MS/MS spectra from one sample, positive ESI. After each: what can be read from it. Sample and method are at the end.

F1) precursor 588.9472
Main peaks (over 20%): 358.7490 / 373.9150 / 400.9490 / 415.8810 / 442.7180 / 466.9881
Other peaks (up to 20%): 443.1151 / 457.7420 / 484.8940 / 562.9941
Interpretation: Reads as inorganic or metal-containing ion. Observed at 3298 s.

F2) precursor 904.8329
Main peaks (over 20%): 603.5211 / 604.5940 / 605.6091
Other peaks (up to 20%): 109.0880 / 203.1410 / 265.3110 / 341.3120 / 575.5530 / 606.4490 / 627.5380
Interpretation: Best ion formula, uncertain: C57H110NO6+. Observed at 3305 s.
Peaks: 603.5211 = C38H69NO4+•

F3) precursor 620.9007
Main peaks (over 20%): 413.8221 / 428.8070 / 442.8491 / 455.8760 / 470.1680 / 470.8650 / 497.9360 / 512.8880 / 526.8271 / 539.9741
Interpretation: Reads as inorganic or metal-containing ion. Observed at 3306 s.

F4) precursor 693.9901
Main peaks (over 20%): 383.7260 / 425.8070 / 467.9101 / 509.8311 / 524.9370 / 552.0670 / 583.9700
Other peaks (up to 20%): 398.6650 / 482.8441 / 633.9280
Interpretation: Reads as inorganic or metal-containing ion. Observed at 3304 s.

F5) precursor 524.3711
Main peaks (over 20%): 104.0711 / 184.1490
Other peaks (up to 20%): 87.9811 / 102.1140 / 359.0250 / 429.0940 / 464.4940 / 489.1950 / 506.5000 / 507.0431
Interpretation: Best ion formula, uncertain: C26H55NO7P+. Observed at 3305 s.

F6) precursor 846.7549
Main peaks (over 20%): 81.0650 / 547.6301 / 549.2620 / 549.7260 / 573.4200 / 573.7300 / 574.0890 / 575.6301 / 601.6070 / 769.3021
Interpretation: Best ion formula, uncertain: C53H100NO6+. Observed at 3301 s.

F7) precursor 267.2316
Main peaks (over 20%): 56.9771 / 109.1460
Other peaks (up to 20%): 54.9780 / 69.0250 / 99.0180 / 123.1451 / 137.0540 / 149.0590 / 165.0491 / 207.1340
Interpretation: Unassigned. Observed at 3299 s.

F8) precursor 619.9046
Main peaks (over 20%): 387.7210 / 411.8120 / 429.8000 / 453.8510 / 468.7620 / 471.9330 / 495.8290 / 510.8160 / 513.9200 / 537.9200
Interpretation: Reads as inorganic or metal-containing ion. Observed at 3305 s.

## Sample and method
Sample origin: Homo sapiens
MS platform: Orbitrap Eclipse
Sample: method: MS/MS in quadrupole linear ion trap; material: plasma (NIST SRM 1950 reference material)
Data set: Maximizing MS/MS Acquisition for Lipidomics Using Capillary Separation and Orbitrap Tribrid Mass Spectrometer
Tags: lipidomics, nanoLC, tribrid instrument
